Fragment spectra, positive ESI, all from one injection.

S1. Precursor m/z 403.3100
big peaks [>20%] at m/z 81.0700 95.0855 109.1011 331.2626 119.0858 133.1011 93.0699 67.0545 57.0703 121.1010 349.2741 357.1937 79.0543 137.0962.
Small ions: 137.0962 C9H13O+, 133.1011 C10H13+, 121.1010 C9H13+, 119.0858 C9H11+, 109.1011 C8H13+, 95.0855 C7H11+, 93.0699 C7H9+, 81.0700 C6H9+, 79.0543 C6H7+, 67.0545 C5H7+, 57.0703 C4H9+. It comes off at 177 s.

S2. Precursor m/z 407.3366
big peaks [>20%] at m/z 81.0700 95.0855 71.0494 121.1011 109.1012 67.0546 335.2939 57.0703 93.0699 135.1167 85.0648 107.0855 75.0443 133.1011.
Ranked ion formulas (unconfirmed): C22H47O6+ 0.71. If right, neutral C22H46O6, [M+H]+. If C22H47O6+: fragments: 335.2939 C22H39O2+, 135.1167 C10H15+, 133.1011 C10H13+, 121.1011 C9H13+, 109.1012 C8H13+, 107.0855 C8H11+, 95.0855 C7H11+, 93.0699 C7H9+, 85.0648 C5H9O+, 81.0700 C6H9+, 75.0443 C3H7O2+, 71.0494 C4H7O+, 67.0546 C5H7+, 57.0703 C4H9+. It comes off at 175 s.

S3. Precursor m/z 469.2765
big peaks [>20%] at m/z 469.2771 [C21H37N6O6+ (precursor)].
mid-size peaks [5-20%] at m/z 451.2667 [C21H35N6O5+ loss of H2O] 140.0680.
small peaks [<5%] at m/z 452.2691 70.0654 [C4H8N+] 86.0965 [C5H12N+] 69.0338 [C4H5O+] 95.0855 [C7H11+] 93.0698 [C7H9+] 81.0700 236.1488 121.1014 107.0855.
[M+H]+ of C21H36N6O6; best candidate, uncertain: O=C(O)CCCCCNc1nc(NCCCCCC(=O)O)nc(NCCCCCC(=O)O)n1. (p = 0.66). It comes off at 176 s.
Possible structures for C21H36N6O6 [M+H]+ (probability): O=C(O)CCCCCNc1nc(NCCCCCC(=O)O)nc(NCCCCCC(=O)O)n1 66% | other 34%

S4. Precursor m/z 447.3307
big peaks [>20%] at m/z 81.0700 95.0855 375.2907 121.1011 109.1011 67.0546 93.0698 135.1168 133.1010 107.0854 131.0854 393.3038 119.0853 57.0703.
Small ions: 135.1168 C10H15+, 133.1010 C10H13+, 131.0854 C10H11+, 121.1011 C9H13+, 119.0853 C9H11+, 109.1011 C8H13+, 107.0854 C8H11+, 95.0855 C7H11+, 93.0698 C7H9+, 81.0700 C6H9+, 67.0546 C5H7+, 57.0703 C4H9+. It comes off at 178 s.

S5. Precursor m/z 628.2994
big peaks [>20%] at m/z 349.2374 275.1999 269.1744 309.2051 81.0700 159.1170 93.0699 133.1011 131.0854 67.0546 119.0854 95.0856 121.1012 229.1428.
Small ions: 159.1170 C12H15+, 133.1011 C10H13+, 131.0854 C10H11+, 121.1012 C9H13+, 119.0854 C9H11+, 95.0856 C7H11+, 93.0699 C7H9+, 81.0700 C6H9+, 67.0546 C5H7+. It comes off at 177 s.

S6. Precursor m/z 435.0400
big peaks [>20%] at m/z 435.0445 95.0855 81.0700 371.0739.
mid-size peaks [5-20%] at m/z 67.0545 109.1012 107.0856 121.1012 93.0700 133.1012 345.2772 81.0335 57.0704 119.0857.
Small ions: 133.1012 C10H13+, 121.1012 C9H13+, 119.0857 C9H11+, 109.1012 C8H13+, 107.0856 C8H11+, 95.0855 C7H11+, 93.0700 C7H9+, 81.0700 C6H9+, 81.0335 C5H5O+, 67.0545 C5H7+, 57.0704 C4H9+. It comes off at 175 s.

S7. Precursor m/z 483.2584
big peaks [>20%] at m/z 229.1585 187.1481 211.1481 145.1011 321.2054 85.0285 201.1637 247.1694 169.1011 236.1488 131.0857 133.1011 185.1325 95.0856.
Losses from the precursor: C6H10O5 to 321.2054. Small ions: 169.1011 C13H13+, 145.1011 C11H13+, 133.1011 C10H13+, 131.0857 C10H11+, 95.0856 C7H11+, 85.0285 C4H5O2+. It comes off at 177 s.

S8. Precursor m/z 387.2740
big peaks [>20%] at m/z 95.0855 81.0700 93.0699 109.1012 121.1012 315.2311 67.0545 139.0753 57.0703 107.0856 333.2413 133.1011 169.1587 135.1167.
Small ions: 135.1167 C10H15+, 133.1011 C10H13+, 121.1012 C9H13+, 109.1012 C8H13+, 107.0856 C8H11+, 95.0855 C7H11+, 93.0699 C7H9+, 81.0700 C6H9+, 67.0545 C5H7+, 57.0703 C4H9+. It comes off at 177 s.

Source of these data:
Source given for the study: environmental samples
Mass spectrometer: Q Exactive
Study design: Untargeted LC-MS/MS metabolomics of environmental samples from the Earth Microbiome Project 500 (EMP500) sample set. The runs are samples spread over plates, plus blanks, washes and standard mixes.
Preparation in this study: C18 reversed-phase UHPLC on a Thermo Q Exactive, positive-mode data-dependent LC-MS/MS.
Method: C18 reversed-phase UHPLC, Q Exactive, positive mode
Study: EMP 500 Metabolomics
Keywords: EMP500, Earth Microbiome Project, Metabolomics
